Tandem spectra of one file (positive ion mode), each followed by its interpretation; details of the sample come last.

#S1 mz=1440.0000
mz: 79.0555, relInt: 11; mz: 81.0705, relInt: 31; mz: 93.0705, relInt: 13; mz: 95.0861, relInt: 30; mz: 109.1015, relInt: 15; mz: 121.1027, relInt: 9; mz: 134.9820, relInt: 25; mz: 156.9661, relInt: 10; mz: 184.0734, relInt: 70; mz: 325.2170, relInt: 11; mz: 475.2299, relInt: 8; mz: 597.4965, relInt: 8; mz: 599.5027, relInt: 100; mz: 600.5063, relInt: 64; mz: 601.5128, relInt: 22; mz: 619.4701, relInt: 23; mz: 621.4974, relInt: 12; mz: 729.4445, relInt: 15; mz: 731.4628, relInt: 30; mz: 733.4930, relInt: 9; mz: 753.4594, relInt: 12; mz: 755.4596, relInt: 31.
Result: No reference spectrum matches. No confident formula. Low-mass fragments fit 109.1015 C8H13+, 95.0861 C7H11+, 93.0705 C7H9+, 81.0705 C6H9+, 79.0555 C6H7+. It comes off at 6.8 min.

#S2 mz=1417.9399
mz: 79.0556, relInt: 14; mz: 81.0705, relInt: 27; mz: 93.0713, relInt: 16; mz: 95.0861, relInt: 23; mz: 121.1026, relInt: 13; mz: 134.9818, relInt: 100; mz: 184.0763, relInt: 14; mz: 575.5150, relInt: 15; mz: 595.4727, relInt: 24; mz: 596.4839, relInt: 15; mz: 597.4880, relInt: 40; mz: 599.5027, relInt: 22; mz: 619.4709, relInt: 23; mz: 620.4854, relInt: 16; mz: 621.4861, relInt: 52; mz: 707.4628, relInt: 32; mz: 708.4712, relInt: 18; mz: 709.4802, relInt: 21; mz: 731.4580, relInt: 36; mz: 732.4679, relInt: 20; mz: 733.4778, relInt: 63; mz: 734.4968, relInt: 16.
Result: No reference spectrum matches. No confident formula. Low-mass fragments fit 121.1026 C9H13+, 95.0861 C7H11+, 81.0705 C6H9+. It comes off at 6.8 min.

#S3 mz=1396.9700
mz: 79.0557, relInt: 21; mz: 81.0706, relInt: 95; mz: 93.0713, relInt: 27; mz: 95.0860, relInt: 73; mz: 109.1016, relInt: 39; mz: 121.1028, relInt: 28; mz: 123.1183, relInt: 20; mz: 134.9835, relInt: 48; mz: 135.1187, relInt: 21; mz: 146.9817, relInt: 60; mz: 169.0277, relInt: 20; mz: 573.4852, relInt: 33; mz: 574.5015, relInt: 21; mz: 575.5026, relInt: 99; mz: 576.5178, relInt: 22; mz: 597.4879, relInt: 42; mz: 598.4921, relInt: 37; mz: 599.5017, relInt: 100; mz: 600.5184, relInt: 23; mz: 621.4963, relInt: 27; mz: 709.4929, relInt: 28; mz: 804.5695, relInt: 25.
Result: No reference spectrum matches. No confident formula. Low-mass fragments fit 109.1016 C8H13+, 95.0860 C7H11+, 81.0706 C6H9+. It comes off at 6.9 min.

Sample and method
Mass spectrometer: Q-Exactive
Run type: blank
Method: Q-Exactive LC-MS/MS
Study: 3D-Maize I
Repository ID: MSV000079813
